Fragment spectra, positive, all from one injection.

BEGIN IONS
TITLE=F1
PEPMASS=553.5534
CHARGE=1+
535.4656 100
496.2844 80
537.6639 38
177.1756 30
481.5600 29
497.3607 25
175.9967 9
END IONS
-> Ion formula probably C36H73O3+. This scan alone may not settle the call. Elutes at 67.5 min.

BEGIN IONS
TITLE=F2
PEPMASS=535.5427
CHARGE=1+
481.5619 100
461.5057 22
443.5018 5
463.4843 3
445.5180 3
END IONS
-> Likely inorganic or metal-containing ion. This scan alone may not settle the call. Elutes at 67.5 min.

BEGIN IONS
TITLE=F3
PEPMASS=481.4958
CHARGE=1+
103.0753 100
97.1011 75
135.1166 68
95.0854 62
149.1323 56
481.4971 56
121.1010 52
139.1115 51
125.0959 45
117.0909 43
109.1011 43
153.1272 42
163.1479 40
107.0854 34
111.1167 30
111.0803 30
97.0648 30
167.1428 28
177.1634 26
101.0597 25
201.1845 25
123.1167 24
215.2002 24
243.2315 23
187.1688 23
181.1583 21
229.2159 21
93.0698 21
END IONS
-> Tentatively Methyl hentriacontanoate, CCCCCCCCCCCCCCCCCCCCCCCCCCCCCCC(=O)OC or a related isomer (C32H64O2, [M+H]+). Likely class: Fatty Acyls. Elutes at 67.5 min.
Candidates for C32H64O2 [M+H]+, with the chance of each: 21% Methyl hentriacontanoate, CCCCCCCCCCCCCCCCCCCCCCCCCCCCCCC(=O)OC | 5% ethyl triacontanoate, CCCCCCCCCCCCCCCCCCCCCCCCCCCCCC(=O)OCC | 4% hexyl hexacosanoate, CCCCCCCCCCCCCCCCCCCCCCCCCC(=O)OCCCCCC | 70% something else
Peaks: m/z 93.0698 C7H9+ | m/z 95.0854 C7H11+ | m/z 97.0648 C6H9O+ | m/z 97.1011 C7H13+ | m/z 101.0597 C5H9O2+ | m/z 103.0753 C5H11O2+ | m/z 107.0854 C8H11+ | m/z 109.1011 C8H13+ | m/z 111.0803 C7H11O+ | m/z 111.1167 C8H15+ | m/z 117.0909 C6H13O2+ | m/z 121.1010 C9H13+ | m/z 123.1167 C9H15+ | m/z 125.0959 C8H13O+ | m/z 135.1166 C10H15+ | m/z 139.1115 C9H15O+ | m/z 149.1323 C11H17+ | m/z 153.1272 C10H17O+ | m/z 163.1479 C12H19+ | m/z 167.1428 C11H19O+ | m/z 177.1634 C13H21+ | m/z 181.1583 C12H21O+ | m/z 187.1688 C11H23O2+ | m/z 201.1845 C12H25O2+ | m/z 215.2002 C13H27O2+ | m/z 229.2159 C14H29O2+ | m/z 243.2315 C15H31O2+ | m/z 481.4971 C32H65O2+ precursor

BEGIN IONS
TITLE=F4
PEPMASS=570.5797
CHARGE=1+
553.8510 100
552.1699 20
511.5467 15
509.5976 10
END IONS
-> Ion formula probably C36H76NO3+. This scan alone may not settle the call. Elutes at 67.5 min.

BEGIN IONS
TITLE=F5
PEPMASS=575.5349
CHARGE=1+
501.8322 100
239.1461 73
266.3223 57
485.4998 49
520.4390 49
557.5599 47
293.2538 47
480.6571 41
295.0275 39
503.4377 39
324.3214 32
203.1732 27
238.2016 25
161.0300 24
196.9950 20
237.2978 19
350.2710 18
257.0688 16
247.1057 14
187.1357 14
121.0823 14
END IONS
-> Ion formula probably C36H72NaO3+. This ion alone may not settle the call. Elutes at 67.6 min.

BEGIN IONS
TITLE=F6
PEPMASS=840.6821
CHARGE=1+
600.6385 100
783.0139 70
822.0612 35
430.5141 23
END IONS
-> Ion formula probably C49H95NO7P+. This scan alone may not settle the call. Elutes at 67.6 min.

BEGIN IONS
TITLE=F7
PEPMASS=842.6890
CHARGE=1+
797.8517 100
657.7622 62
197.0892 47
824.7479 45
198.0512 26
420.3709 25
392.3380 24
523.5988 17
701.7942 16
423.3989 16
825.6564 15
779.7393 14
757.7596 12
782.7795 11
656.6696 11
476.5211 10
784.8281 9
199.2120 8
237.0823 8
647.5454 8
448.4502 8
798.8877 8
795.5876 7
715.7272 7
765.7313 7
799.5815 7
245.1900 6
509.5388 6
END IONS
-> Ion formula probably C49H95NO7P+. What was isolated is the M+2 isotope of that ion. Elutes at 67.6 min.

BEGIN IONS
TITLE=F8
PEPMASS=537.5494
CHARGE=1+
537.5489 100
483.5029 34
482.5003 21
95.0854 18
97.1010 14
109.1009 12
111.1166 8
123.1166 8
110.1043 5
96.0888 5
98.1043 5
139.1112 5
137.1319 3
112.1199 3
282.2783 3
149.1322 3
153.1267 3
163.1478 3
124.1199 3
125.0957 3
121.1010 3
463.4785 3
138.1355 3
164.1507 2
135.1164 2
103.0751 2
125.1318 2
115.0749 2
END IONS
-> Low-mass fragments fit 163.1478 C12H19+, 149.1322 C11H17+, 137.1319 C10H17+, 135.1164 C10H15+, 125.1318 C9H17+, 125.0957 C8H13O+, 123.1166 C9H15+, 121.1010 C9H13+, 111.1166 C8H15+, 109.1009 C8H13+, 103.0751 C5H11O2+, 97.1010 C7H13+, 95.0854 C7H11+. No formula scored well. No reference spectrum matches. Elutes at 67.7 min.

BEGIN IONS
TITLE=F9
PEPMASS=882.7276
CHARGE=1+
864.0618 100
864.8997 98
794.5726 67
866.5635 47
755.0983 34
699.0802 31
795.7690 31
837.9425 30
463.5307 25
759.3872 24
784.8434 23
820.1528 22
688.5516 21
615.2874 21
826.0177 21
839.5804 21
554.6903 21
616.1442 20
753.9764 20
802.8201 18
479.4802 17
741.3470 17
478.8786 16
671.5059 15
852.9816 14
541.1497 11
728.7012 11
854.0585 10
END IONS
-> Ion formula probably C59H96NO4+. This scan alone may not settle the call. Elutes at 67.7 min.

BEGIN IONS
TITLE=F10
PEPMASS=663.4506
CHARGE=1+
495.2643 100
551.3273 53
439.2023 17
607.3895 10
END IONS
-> Likely Tris(2,4-di-tert-butylphenyl)phosphate, CC(C)(C)c1ccc(OP(=O)(Oc2ccc(C(C)(C)C)cc2C(C)(C)C)Oc2ccc(C(C)(C)C)cc2C(C)(C)C)c(C(C)(C)C)c1 (C42H63O4P, [M+H]+). Likely class: Organic phosphoric acids and derivatives. Elutes at 67.8 min.
Candidates for C42H63O4P [M+H]+, with the chance of each: 80% Tris(2,4-di-tert-butylphenyl)phosphate, CC(C)(C)c1ccc(OP(=O)(Oc2ccc(C(C)(C)C)cc2C(C)(C)C)Oc2ccc(C(C)(C)C)cc2C(C)(C)C)c(C(C)(C)C)c1 | 4% tris(3,5-ditert-butylphenyl) phosphate, CC(C)(C)c1cc(OP(=O)(Oc2cc(C(C)(C)C)cc(C(C)(C)C)c2)Oc2cc(C(C)(C)C)cc(C(C)(C)C)c2)cc(C(C)(C)C)c1 | 16% something else
Peaks: m/z 439.2023 C26H32O4P+ | m/z 495.2643 C30H40O4P+ | m/z 551.3273 C34H48O4P+ | m/z 607.3895 C38H56O4P+

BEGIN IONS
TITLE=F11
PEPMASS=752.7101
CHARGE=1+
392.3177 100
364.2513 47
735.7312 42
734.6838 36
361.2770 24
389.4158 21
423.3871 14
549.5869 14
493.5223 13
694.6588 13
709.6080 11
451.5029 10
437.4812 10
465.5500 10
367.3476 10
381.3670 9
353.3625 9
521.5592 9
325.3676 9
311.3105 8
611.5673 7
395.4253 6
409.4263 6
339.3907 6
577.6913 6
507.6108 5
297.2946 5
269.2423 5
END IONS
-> Ion formula probably C47H94NO5+. Elutes at 67.8 min.

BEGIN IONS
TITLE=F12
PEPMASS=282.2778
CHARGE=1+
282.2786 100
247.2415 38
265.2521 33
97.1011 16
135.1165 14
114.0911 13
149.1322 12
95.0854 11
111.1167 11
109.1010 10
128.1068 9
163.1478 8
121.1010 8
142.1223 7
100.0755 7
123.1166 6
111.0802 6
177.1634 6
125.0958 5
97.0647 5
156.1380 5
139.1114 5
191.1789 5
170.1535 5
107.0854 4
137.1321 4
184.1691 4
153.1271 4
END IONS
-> A weak lead: FA 18:1 amide, C18H35NO, [M+H]+. Elutes at 67.8 min.
Peaks: m/z 95.0854 C7H11+ | m/z 97.0647 C6H9O+ | m/z 97.1011 C7H13+ | m/z 100.0755 C5H10NO+ | m/z 107.0854 C8H11+ | m/z 109.1010 C8H13+ | m/z 111.0802 C7H11O+ | m/z 111.1167 C8H15+ | m/z 114.0911 C6H12NO+ | m/z 121.1010 C9H13+ | m/z 123.1166 C9H15+ | m/z 125.0958 C8H13O+ | m/z 128.1068 C7H14NO+ | m/z 135.1165 C10H15+ | m/z 137.1321 C10H17+ | m/z 139.1114 C9H15O+ | m/z 142.1223 C8H16NO+ | m/z 149.1322 C11H17+ | m/z 153.1271 C10H17O+ | m/z 156.1380 C9H18NO+ | m/z 170.1535 C10H20NO+ | m/z 184.1691 C11H22NO+ | m/z 247.2415 C18H31+ | m/z 265.2521 C18H33O+ | m/z 282.2786 C18H36NO+ precursor

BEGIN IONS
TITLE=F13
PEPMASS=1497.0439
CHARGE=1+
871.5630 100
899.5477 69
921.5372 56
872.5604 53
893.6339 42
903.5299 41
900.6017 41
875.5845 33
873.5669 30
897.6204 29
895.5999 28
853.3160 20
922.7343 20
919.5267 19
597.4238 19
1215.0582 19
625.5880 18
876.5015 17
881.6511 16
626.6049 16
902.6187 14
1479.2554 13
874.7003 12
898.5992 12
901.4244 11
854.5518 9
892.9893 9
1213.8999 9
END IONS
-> Ion formula probably C81H153NNaO17P2+. This ion alone may not settle the call. Some main peaks are unassigned, so the spectrum may be mixed. Elutes at 67.8 min.

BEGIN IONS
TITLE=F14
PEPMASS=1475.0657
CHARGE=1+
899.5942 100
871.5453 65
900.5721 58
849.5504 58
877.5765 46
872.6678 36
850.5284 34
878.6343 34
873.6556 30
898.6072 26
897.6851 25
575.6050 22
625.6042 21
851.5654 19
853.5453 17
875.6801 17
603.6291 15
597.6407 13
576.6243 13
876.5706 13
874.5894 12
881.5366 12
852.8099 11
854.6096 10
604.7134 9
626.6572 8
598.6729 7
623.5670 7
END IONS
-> Ion formula probably C81H154NO17P2+. This scan alone may not settle the call. Some main peaks are unassigned, so the spectrum may be mixed. Elutes at 67.9 min.

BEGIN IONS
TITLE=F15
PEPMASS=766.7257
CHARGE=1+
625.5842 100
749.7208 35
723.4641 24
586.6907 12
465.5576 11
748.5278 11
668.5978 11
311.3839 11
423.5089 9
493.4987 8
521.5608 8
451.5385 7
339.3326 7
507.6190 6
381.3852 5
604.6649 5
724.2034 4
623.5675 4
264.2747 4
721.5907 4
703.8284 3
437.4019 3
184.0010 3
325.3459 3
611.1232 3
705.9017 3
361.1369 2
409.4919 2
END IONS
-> Ion formula probably C48H96NO5+. Some main peaks are unassigned, so the spectrum may be mixed. Elutes at 68.0 min.

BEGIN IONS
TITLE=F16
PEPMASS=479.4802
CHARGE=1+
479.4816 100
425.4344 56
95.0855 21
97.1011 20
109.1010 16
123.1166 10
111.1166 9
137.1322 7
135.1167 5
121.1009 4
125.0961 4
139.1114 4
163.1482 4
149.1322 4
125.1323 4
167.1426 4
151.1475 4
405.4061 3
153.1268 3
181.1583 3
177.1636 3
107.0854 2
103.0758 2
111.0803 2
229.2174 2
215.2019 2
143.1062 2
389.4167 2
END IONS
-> Ion formula probably C32H63O2+. Elutes at 68.0 min.
Peaks: m/z 95.0855 C7H11+ | m/z 97.1011 C7H13+ | m/z 103.0758 C5H11O2+ | m/z 107.0854 C8H11+ | m/z 109.1010 C8H13+ | m/z 111.0803 C7H11O+ | m/z 111.1166 C8H15+ | m/z 121.1009 C9H13+ | m/z 123.1166 C9H15+ | m/z 125.0961 C8H13O+ | m/z 125.1323 C9H17+ | m/z 135.1167 C10H15+ | m/z 137.1322 C10H17+ | m/z 139.1114 C9H15O+ | m/z 149.1322 C11H17+ | m/z 151.1475 C11H19+ | m/z 153.1268 C10H17O+ | m/z 163.1482 C12H19+ | m/z 167.1426 C11H19O+ | m/z 177.1636 C13H21+ | m/z 181.1583 C12H21O+ | m/z 425.4344 C28H57O2+ | m/z 479.4816 C32H63O2+ precursor

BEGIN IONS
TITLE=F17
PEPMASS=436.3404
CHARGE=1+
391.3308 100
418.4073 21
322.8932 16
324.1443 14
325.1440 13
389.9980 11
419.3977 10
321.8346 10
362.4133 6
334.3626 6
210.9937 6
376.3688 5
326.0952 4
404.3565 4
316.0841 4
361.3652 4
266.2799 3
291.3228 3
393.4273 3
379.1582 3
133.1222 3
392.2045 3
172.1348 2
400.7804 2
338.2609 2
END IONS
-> Ion formula probably C26H46NO4+. Some main peaks are unassigned, so the spectrum may be mixed. Elutes at 68.0 min.

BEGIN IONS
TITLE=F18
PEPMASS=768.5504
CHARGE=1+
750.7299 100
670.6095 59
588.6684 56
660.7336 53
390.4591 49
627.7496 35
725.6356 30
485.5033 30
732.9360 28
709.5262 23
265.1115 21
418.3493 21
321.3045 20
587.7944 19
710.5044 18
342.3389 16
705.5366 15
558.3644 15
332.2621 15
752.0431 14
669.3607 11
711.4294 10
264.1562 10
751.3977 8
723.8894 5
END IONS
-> Ion formula probably C43H79NO8P+. Elutes at 68.0 min.

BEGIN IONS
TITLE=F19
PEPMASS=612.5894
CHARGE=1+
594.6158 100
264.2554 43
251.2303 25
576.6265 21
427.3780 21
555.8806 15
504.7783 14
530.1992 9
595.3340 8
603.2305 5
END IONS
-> Likely formula C38H74O4 ([M+NH4]+, ion C38H78NO4+). Elutes at 68.1 min.

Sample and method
Organism: Mus musculus
Mass spectrometer: LTQ Orbitrap Velos
Study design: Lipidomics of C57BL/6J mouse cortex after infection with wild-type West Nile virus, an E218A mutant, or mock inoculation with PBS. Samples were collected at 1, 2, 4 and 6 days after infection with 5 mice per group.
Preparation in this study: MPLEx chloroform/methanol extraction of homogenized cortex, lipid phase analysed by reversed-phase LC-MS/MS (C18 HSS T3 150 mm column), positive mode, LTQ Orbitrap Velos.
Run details: time: 6 days; strain: C57BL/6J; treatment: West Nile virus E218A mutant; material: brain cortex; extract: MPLEx chloroform/methanol, lipid phase; method: LC-MS/MS lipidomics, positive mode, C18 150 mm
Project: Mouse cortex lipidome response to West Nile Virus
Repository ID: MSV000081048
